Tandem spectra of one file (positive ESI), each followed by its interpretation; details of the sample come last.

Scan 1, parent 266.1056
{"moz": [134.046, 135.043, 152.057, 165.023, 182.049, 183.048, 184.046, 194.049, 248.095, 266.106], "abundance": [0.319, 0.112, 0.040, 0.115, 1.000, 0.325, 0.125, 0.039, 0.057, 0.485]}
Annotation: Likely CSc1nc(NCC=C(C)CO)c2[nH]cnc2n1 (C11H15N5OS, [M+H]+). Retention time: 4.7 min.
Annotated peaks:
- 134.046 C5H4N5+
- 165.023 C6H5N4S+ from *c1nc(SC)nc2nc[nH]c12
- 182.049 C6H8N5S+ from *Nc1nc(SC)nc2nc[nH]c12
- 248.095 C11H14N5S+
- 266.106 C11H16N5OS+ (precursor)
Candidates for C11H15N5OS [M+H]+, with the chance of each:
- CSc1nc(NCC=C(C)CO)c2[nH]cnc2n1 (0.73)
- none of these (0.27)

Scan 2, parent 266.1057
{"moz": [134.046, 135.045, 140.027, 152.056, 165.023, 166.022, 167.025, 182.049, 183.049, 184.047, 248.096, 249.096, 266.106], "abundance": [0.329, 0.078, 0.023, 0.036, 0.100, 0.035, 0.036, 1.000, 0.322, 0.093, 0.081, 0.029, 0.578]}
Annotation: Likely CSc1nc(NCC=C(C)CO)c2[nH]cnc2n1 (C11H15N5OS, [M+H]+). Retention time: 5.0 min.
Annotated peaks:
- 134.046 C5H4N5+
- 165.023 C6H5N4S+ from *c1nc(SC)nc2nc[nH]c12
- 182.049 C6H8N5S+ from *Nc1nc(SC)nc2nc[nH]c12
- 248.096 C11H14N5S+
- 266.106 C11H16N5OS+ (precursor)
Candidates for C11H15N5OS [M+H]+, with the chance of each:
- CSc1nc(NCC=C(C)CO)c2[nH]cnc2n1 (0.73)
- none of these (0.27)

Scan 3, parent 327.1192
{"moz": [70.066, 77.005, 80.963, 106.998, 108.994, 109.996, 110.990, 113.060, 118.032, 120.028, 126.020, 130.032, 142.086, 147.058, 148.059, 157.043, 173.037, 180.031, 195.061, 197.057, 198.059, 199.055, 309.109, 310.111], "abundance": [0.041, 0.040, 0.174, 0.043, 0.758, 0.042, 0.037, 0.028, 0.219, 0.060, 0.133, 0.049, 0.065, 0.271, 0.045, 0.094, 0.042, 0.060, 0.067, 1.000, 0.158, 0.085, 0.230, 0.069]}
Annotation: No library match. Tentative formulas, best first: C11H23N2O7S+, score 0.29. Mass differences fit H2O to 309.109, C6H12O6 to 147.058. Retention time: 4.9 min.

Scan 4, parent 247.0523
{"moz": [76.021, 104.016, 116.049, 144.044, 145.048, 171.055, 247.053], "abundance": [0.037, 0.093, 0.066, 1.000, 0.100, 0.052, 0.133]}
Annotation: Ion C12H11N2O2S+, likely [M+H]+ of C12H10N2O2S; structure open. Retention time: 6.0 min.
Annotated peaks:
- 104.016 C3H6NOS+
- 116.049 C8H6N+
- 144.044 C9H6NO+
- 171.055 C10H7N2O+
- 247.053 C12H11N2O2S+ (precursor)

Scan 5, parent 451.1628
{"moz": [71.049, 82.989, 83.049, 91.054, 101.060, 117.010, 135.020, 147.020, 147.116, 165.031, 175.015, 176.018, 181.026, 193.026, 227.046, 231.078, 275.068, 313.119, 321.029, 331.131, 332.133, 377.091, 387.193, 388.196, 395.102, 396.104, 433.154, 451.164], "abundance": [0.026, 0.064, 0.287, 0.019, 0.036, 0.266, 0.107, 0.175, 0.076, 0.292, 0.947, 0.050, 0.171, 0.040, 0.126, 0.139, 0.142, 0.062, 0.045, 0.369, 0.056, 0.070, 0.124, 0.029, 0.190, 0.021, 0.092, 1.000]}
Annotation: Ion formula probably C19H33O8P2+. Retention time: 8.6 min.
Annotated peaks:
- 82.989 H4O3P+
- 83.049 C5H7O+
- 135.020 C4H8O3P+
- 147.020 C5H8O3P+
- 147.116 C11H15+
- 165.031 C5H10O4P+
- 175.015 C6H8O4P+
- 181.026 C5H10O5P+
- 313.119 C15H22O5P+
- 321.029 C11H15O7P2+
- 377.091 C15H23O7P2+
- 395.102 C15H25O8P2+
- 433.154 C19H31O7P2+
- 451.164 C19H33O8P2+ (precursor)

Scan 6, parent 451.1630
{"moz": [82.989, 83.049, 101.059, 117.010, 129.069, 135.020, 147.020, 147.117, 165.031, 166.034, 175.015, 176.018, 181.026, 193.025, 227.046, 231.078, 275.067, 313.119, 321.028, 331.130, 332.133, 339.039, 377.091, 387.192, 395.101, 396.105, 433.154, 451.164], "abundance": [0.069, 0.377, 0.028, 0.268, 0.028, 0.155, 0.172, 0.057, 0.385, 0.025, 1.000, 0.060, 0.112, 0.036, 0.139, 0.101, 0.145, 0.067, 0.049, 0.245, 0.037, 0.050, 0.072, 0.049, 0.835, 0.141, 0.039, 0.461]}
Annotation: Ion formula probably C19H33O8P2+. Retention time: 8.3 min.
Annotated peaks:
- 82.989 H4O3P+
- 83.049 C5H7O+
- 135.020 C4H8O3P+
- 147.020 C5H8O3P+
- 147.117 C11H15+
- 165.031 C5H10O4P+
- 175.015 C6H8O4P+
- 181.026 C5H10O5P+
- 227.046 C10H12O4P+
- 313.119 C15H22O5P+
- 321.028 C11H15O7P2+
- 339.039 C11H17O8P2+
- 377.091 C15H23O7P2+
- 395.101 C15H25O8P2+
- 451.164 C19H33O8P2+ (precursor)

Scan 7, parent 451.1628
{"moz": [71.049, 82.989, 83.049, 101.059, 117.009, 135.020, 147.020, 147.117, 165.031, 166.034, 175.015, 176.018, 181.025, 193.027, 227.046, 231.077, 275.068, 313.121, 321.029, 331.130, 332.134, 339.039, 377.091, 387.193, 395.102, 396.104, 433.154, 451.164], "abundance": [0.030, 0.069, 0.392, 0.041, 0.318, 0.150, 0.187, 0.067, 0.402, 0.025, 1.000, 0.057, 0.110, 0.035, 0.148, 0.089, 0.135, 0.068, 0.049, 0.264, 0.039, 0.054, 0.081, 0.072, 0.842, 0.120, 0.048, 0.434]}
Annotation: Ion formula probably C19H33O8P2+. Retention time: 8.3 min.
Annotated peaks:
- 82.989 H4O3P+
- 83.049 C5H7O+
- 101.059 C5H9O2+
- 135.020 C4H8O3P+
- 147.020 C5H8O3P+
- 147.117 C11H15+
- 165.031 C5H10O4P+
- 175.015 C6H8O4P+
- 181.025 C5H10O5P+
- 231.077 C10H16O4P+
- 313.121 C15H22O5P+
- 321.029 C11H15O7P2+
- 339.039 C11H17O8P2+
- 377.091 C15H23O7P2+
- 395.102 C15H25O8P2+
- 433.154 C19H31O7P2+
- 451.164 C19H33O8P2+ (precursor)

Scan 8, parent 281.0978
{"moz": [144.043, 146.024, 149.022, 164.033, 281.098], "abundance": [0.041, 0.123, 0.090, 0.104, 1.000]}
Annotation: Ion formula probably C12H18NaO6+. A better scan would help confirm this. Retention time: 6.6 min.

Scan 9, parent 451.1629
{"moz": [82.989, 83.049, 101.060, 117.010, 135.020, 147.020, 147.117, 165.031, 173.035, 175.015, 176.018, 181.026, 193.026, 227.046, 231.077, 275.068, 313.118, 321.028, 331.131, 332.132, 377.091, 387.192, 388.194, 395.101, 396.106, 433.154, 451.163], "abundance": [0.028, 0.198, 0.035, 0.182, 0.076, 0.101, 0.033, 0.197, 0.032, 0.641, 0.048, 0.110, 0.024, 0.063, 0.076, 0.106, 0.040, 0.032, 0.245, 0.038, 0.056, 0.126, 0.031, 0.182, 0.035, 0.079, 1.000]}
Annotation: Ion formula probably C19H33O8P2+. Retention time: 8.6 min.
Annotated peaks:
- 82.989 H4O3P+
- 83.049 C5H7O+
- 101.060 C5H9O2+
- 135.020 C4H8O3P+
- 147.020 C5H8O3P+
- 147.117 C11H15+
- 165.031 C5H10O4P+
- 173.035 C7H10O3P+
- 175.015 C6H8O4P+
- 181.026 C5H10O5P+
- 231.077 C10H16O4P+
- 313.118 C15H22O5P+
- 321.028 C11H15O7P2+
- 377.091 C15H23O7P2+
- 395.101 C15H25O8P2+
- 433.154 C19H31O7P2+
- 451.163 C19H33O8P2+ (precursor)

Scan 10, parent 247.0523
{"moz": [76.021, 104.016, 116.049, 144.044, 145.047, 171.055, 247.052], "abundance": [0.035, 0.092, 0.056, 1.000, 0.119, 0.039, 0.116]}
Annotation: Ion C12H11N2O2S+, likely [M+H]+ of C12H10N2O2S; structure open. Retention time: 6.3 min.
Annotated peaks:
- 104.016 C3H6NOS+
- 116.049 C8H6N+
- 144.044 C9H6NO+
- 247.052 C12H11N2O2S+ (precursor)

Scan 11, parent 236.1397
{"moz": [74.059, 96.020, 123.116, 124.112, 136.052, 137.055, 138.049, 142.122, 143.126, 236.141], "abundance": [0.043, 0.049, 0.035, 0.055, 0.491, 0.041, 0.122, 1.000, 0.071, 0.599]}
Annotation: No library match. Tentative formulas, best first: C12H18N3O2+, score 0.12. Retention time: 6.3 min.

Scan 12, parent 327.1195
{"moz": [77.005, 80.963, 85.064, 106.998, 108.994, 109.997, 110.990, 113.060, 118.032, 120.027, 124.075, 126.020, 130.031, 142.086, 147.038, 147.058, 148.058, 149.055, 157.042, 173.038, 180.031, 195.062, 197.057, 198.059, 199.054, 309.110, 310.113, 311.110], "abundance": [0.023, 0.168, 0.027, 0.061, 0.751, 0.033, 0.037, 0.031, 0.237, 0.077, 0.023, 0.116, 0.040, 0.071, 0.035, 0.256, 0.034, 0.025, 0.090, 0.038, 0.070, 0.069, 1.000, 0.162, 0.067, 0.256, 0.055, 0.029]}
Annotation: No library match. Tentative formulas, best first: C11H23N2O7S+, score 0.33. Mass differences fit H2O to 309.110, C6H12O6 to 147.058. Retention time: 4.8 min.

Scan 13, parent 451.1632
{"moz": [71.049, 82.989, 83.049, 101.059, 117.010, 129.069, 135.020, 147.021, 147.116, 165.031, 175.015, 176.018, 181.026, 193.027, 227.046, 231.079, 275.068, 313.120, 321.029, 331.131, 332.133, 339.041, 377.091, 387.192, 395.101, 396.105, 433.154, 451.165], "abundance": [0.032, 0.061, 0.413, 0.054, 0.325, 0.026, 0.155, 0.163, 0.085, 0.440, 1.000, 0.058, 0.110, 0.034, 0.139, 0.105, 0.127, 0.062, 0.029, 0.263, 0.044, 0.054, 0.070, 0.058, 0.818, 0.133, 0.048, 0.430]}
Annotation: Ion formula probably C19H33O8P2+. Retention time: 8.3 min.
Annotated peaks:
- 82.989 H4O3P+
- 83.049 C5H7O+
- 101.059 C5H9O2+
- 135.020 C4H8O3P+
- 147.021 C5H8O3P+
- 147.116 C11H15+
- 165.031 C5H10O4P+
- 175.015 C6H8O4P+
- 181.026 C5H10O5P+
- 227.046 C10H12O4P+
- 313.120 C15H22O5P+
- 339.041 C11H17O8P2+
- 377.091 C15H23O7P2+
- 395.101 C15H25O8P2+
- 433.154 C19H31O7P2+
- 451.165 C19H33O8P2+ (precursor)

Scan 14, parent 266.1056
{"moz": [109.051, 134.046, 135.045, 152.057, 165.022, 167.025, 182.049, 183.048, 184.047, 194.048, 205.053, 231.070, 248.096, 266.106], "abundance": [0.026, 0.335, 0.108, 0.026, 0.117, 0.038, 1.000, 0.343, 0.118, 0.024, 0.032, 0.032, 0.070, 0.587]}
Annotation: Likely CSc1nc(NCC=C(C)CO)c2[nH]cnc2n1 (C11H15N5OS, [M+H]+). Retention time: 4.8 min.
Annotated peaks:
- 134.046 C5H4N5+
- 165.022 C6H5N4S+ from *c1nc(SC)nc2nc[nH]c12
- 182.049 C6H8N5S+ from *Nc1nc(SC)nc2nc[nH]c12
- 248.096 C11H14N5S+
- 266.106 C11H16N5OS+ (precursor)
Candidates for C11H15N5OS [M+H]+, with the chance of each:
- CSc1nc(NCC=C(C)CO)c2[nH]cnc2n1 (0.73)
- none of these (0.27)

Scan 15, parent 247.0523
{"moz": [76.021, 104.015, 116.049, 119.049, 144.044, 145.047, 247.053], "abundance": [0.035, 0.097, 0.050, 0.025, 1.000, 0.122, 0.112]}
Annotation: Ion C12H11N2O2S+, likely [M+H]+ of C12H10N2O2S; structure open. Retention time: 6.0 min.
Annotated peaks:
- 104.015 C3H6NOS+
- 116.049 C8H6N+
- 144.044 C9H6NO+
- 247.053 C12H11N2O2S+ (precursor)

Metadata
Source: Burkholderia cenocepacia
Instrument: impact II
Extract: ethyl acetate
Method: positive mode, impact II
Medium: M9 minimal medium
Strain: J2315
Title: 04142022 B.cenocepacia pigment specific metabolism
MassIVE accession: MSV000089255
